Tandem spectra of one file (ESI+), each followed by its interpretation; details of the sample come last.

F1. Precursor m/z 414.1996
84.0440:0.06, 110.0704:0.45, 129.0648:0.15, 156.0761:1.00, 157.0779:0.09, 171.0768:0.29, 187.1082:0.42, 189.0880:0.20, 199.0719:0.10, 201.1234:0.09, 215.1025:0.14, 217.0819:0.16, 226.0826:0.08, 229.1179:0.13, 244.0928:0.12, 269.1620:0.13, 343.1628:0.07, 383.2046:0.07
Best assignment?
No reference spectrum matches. Tentative formulas, best first: C22H28N3O5+, score 0.50. If right, neutral C22H27N3O5, [M+H]+. Under C22H28N3O5+: fragment formulas: 343.1628 C19H23N2O4+, 269.1620 C17H21N2O+, 244.0928 C14H14NO3+, 229.1179 C10H17N2O4+, 226.0826 C14H12NO2+, 156.0761 C6H10N3O2+, 129.0648 C5H9N2O2+, 110.0704 C5H8N3+, 84.0440 C4H6NO+. Observed at 128 s.

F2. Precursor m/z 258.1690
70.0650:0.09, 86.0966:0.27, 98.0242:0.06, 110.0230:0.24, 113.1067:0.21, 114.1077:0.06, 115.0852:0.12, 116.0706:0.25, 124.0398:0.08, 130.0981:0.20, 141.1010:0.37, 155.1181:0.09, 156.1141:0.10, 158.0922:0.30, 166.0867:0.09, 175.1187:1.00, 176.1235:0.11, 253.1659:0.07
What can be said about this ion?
Ion formula probably C13H24NO4+. The call may need more than this one scan. Observed at 130 s.
Peaks:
116.0706 C5H10NO2+
110.0230 C5H4NO2+
86.0966 C5H12N+
70.0650 C4H8N+
Ranked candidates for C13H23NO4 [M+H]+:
4-oxo-4-(2,2,6,6-tetramethylpiperidin-4-yl)oxybutanoic acid, CC1(C)CC(OC(=O)CCC(=O)O)CC(C)(C)N1: 19%
none of these: 81%

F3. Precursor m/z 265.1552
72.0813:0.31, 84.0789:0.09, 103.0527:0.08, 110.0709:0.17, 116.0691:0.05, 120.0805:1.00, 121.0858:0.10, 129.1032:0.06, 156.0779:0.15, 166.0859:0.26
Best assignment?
C14H21N2O3+; most likely C14H20N2O3 as [M+H]+. No structure assigned. Observed at 133 s.
Peaks:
166.0859 C9H12NO2+ loss of C5H9NO
116.0691 C5H10NO2+
103.0527 C8H7+
84.0789 C5H10N+
72.0813 C4H10N+
Ranked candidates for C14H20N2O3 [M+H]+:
Valylphenylalanine, CC(C)C(N)C(=O)NC(Cc1ccccc1)C(=O)O: 10%
none of these: 90%

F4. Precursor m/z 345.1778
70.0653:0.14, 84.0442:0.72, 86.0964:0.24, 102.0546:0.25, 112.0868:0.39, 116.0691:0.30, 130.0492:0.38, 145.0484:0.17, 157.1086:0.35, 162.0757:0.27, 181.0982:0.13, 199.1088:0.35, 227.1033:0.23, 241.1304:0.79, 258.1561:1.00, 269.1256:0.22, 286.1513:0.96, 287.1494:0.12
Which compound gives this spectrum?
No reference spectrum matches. Formula: undetermined. By mass alone: 130.0492 C5H8NO3+, 116.0691 C5H10NO2+, 102.0546 C4H8NO2+, 86.0964 C5H12N+, 84.0442 C4H6NO+, 70.0653 C4H8N+. Often a marker: 86.0964 (leucine or isoleucine immonium), 84.0442 (glutamate or glutamine fragment); isomers are possible. Observed at 135 s.

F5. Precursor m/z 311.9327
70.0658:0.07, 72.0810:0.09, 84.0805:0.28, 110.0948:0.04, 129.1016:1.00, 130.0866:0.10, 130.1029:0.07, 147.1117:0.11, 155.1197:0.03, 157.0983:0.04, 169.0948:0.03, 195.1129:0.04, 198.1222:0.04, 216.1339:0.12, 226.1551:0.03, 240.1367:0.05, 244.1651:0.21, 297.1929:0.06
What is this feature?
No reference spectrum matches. Formula: undetermined. By mass alone: 84.0805 C5H10N+, 72.0810 C4H10N+. Often a marker: 84.0805 (lysine or pipecolate immonium); isomers are possible. Observed at 135 s.

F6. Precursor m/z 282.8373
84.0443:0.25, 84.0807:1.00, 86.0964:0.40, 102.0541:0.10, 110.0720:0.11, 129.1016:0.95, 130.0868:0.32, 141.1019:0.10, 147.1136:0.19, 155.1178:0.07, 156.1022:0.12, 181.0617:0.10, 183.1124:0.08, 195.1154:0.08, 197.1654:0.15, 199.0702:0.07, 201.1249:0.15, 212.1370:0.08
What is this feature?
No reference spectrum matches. Formula: undetermined. Observed at 136 s.

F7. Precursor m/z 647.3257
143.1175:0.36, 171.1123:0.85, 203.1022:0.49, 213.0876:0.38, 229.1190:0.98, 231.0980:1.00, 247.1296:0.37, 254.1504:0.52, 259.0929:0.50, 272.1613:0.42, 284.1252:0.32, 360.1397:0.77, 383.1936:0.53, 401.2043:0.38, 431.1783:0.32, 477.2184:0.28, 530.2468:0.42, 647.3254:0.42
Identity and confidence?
Ion formula probably C27H47N6O12+. This scan alone may not settle the call. Observed at 137 s.
Peaks:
647.3254 C27H47N6O12+ (precursor)
284.1252 C17H18NO3+
272.1613 C17H22NO2+
254.1504 C17H20NO+
171.1123 C8H15N2O2+
143.1175 C7H15N2O+

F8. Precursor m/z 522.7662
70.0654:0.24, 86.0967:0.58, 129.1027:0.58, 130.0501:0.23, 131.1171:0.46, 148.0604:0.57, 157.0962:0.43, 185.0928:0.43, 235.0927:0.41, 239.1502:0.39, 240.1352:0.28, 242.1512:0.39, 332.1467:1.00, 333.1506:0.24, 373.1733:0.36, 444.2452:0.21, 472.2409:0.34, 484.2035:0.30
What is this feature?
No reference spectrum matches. Formula: undetermined. By mass alone: 86.0967 C5H12N+, 70.0654 C4H8N+. Often a marker: 86.0967 (leucine or isoleucine immonium), 70.0654 (proline immonium); isomers are possible. Observed at 141 s.

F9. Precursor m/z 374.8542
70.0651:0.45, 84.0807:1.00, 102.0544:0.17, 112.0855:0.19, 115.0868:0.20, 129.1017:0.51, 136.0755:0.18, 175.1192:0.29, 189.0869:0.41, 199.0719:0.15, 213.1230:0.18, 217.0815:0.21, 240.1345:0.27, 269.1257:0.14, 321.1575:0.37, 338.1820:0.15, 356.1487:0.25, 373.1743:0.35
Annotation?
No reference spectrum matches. Formula: undetermined. By mass alone: 136.0755 C8H10NO+, 115.0868 C5H11N2O+, 102.0544 C4H8NO2+, 84.0807 C5H10N+, 70.0651 C4H8N+. Often a marker: 136.0755 (tyrosine immonium), 84.0807 (lysine or pipecolate immonium), 70.0651 (proline immonium); isomers are possible. Observed at 143 s.

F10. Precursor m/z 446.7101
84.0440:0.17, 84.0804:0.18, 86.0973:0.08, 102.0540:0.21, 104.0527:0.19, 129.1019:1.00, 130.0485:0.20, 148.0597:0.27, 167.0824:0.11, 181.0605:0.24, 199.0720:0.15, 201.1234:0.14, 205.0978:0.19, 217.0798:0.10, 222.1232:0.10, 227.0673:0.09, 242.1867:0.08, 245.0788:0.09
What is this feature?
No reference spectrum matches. Formula: undetermined. By mass alone: 130.0485 C5H8NO3+, 102.0540 C4H8NO2+, 84.0804 C5H10N+, 84.0440 C4H6NO+. Often a marker: 84.0804 (lysine or pipecolate immonium), 84.0440 (glutamate or glutamine fragment); isomers are possible. Observed at 146 s.

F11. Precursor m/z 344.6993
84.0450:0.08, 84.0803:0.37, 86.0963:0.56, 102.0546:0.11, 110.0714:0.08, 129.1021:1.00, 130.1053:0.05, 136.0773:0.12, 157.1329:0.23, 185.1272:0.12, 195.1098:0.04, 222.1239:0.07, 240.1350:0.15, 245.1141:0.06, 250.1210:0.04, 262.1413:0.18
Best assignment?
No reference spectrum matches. Formula: undetermined. By mass alone: 102.0546 C4H8NO2+, 86.0963 C5H12N+, 84.0803 C5H10N+. Often a marker: 86.0963 (leucine or isoleucine immonium), 84.0803 (lysine or pipecolate immonium); isomers are possible. Observed at 148 s.

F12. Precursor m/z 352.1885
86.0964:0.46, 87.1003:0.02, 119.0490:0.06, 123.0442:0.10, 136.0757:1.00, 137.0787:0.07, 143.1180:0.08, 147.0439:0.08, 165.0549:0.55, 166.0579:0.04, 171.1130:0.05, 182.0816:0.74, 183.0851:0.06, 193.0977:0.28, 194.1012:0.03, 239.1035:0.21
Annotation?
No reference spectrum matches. Formula: undetermined. By mass alone: 136.0757 C8H10NO+, 123.0442 C7H7O2+, 86.0964 C5H12N+. Often a marker: 136.0757 (tyrosine immonium), 86.0964 (leucine or isoleucine immonium); isomers are possible. Observed at 149 s.

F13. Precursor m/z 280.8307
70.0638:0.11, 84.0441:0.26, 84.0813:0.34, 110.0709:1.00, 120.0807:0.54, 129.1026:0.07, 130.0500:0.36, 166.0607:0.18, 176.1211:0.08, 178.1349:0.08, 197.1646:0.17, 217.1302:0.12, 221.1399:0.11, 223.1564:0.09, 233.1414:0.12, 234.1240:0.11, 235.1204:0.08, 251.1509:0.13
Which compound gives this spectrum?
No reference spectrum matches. Formula: undetermined. By mass alone: 70.0638 C4H8N+. Observed at 150 s.

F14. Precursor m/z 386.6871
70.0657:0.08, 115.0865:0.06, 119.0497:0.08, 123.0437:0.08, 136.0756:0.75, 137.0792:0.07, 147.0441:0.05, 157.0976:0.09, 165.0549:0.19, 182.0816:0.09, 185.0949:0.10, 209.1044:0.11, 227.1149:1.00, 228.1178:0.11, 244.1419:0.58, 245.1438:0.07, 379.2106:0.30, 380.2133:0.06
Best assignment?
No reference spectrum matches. Formula: undetermined. By mass alone: 136.0756 C8H10NO+, 123.0437 C7H7O2+, 115.0865 C5H11N2O+, 70.0657 C4H8N+. Often a marker: 136.0756 (tyrosine immonium); isomers are possible. Observed at 151 s.

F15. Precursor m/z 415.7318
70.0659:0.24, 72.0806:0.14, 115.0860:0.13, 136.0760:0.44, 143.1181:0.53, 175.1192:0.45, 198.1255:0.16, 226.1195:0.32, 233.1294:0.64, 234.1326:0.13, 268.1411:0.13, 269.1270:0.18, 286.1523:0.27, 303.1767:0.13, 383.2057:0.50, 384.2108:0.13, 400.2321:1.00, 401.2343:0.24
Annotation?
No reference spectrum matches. Formula: undetermined. By mass alone: 115.0860 C5H11N2O+, 72.0806 C4H10N+. Observed at 151 s.

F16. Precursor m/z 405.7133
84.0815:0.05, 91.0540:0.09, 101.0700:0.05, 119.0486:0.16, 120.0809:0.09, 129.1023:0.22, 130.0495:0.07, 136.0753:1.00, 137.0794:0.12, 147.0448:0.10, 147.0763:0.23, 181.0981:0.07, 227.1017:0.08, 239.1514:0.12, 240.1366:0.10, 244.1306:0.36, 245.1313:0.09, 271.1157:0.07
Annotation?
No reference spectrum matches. Formula: undetermined. By mass alone: 136.0753 C8H10NO+, 101.0700 C4H9N2O+, 91.0540 C7H7+. Often a marker: 136.0753 (tyrosine immonium); isomers are possible. Observed at 153 s.

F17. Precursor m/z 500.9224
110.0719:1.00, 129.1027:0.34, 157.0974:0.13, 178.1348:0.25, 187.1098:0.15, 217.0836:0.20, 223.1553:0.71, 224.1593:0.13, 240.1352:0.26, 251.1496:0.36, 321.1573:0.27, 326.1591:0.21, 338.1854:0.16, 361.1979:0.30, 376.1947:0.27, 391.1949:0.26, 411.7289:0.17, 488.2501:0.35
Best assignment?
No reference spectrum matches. Formula: undetermined. Observed at 154 s.

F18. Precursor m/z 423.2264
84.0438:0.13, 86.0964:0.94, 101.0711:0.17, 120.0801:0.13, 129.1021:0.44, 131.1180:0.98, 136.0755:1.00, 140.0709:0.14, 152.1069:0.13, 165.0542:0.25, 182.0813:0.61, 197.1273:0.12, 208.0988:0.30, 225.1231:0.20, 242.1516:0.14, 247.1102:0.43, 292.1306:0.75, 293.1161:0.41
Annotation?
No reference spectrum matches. Tentative formulas, best first: C25H31N2O4+, score 0.15. By mass alone: 152.1069 C9H14NO+, 136.0755 C8H10NO+, 131.1180 C6H15N2O+, 101.0711 C4H9N2O+, 86.0964 C5H12N+, 84.0438 C4H6NO+. Often a marker: 136.0755 (tyrosine immonium), 86.0964 (leucine or isoleucine immonium); isomers are possible. Observed at 154 s.

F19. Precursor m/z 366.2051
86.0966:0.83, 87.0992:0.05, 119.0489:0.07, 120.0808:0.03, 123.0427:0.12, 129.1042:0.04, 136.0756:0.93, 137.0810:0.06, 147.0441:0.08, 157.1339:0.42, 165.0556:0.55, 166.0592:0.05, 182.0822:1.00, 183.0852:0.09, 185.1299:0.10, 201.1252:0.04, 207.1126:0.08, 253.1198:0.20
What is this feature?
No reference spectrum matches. Formula: undetermined. By mass alone: 136.0756 C8H10NO+, 86.0966 C5H12N+. Often a marker: 136.0756 (tyrosine immonium), 86.0966 (leucine or isoleucine immonium); isomers are possible. Observed at 156 s.

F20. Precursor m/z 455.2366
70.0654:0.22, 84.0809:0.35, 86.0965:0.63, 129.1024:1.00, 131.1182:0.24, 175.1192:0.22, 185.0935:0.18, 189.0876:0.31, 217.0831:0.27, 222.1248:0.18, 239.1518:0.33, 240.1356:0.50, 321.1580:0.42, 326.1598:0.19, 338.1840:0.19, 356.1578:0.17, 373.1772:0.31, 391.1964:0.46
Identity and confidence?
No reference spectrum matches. Formula: undetermined. By mass alone: 86.0965 C5H12N+, 84.0809 C5H10N+, 70.0654 C4H8N+. Often a marker: 86.0965 (leucine or isoleucine immonium), 84.0809 (lysine or pipecolate immonium), 70.0654 (proline immonium); isomers are possible. Observed at 157 s.

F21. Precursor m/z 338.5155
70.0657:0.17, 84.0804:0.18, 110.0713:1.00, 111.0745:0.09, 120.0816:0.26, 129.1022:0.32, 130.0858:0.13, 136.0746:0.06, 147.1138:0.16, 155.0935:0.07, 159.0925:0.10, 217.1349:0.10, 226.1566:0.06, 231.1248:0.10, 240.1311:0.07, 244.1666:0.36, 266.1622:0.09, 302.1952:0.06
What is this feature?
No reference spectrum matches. Formula: undetermined. By mass alone: 130.0858 C6H12NO2+, 84.0804 C5H10N+, 70.0657 C4H8N+. Often a marker: 84.0804 (lysine or pipecolate immonium), 70.0657 (proline immonium); isomers are possible. Observed at 158 s.

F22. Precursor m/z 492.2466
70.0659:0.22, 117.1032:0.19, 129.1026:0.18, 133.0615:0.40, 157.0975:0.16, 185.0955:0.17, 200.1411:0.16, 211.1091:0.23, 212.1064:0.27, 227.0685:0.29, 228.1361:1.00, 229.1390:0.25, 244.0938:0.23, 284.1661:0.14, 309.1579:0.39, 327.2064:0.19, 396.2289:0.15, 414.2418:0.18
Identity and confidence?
C20H38N5O7S+; most likely C20H37N5O7S as [M+H]+. No structure assigned. This scan alone may not settle the call. Observed at 158 s.
Peaks:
327.2064 C17H31N2O2S+
228.1361 C15H18NO+
212.1064 C14H14NO+
200.1411 C14H18N+
185.0955 C13H13O+

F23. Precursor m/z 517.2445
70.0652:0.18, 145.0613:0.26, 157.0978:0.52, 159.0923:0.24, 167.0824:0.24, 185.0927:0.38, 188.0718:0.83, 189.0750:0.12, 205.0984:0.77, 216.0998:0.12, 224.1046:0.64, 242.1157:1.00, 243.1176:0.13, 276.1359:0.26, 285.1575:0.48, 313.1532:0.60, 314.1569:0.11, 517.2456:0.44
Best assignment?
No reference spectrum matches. Tentative formulas, best first: C26H37N4O5S+, score 0.16. By mass alone: 70.0652 C4H8N+. Often a marker: 70.0652 (proline immonium); isomers are possible. Observed at 159 s.

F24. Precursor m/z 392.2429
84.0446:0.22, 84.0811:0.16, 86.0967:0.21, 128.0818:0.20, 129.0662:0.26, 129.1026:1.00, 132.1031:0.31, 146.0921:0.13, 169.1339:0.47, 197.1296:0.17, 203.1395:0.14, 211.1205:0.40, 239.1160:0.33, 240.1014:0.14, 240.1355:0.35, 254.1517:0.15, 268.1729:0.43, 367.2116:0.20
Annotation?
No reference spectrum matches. Formula: undetermined. By mass alone: 86.0967 C5H12N+, 84.0811 C5H10N+, 84.0446 C4H6NO+. Often a marker: 86.0967 (leucine or isoleucine immonium), 84.0811 (lysine or pipecolate immonium), 84.0446 (glutamate or glutamine fragment); isomers are possible. Observed at 159 s.

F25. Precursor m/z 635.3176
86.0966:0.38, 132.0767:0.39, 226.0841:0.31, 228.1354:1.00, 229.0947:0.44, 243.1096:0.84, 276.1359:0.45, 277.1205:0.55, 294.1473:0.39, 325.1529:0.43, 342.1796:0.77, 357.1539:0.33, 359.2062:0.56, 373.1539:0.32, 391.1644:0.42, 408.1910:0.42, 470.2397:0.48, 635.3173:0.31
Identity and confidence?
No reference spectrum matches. Tentative formulas, best first: C38H43N4O5+, score 0.15. By mass alone: 86.0966 C5H12N+. Observed at 160 s.

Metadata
Organism: Mus musculus
MS platform: impact
Method: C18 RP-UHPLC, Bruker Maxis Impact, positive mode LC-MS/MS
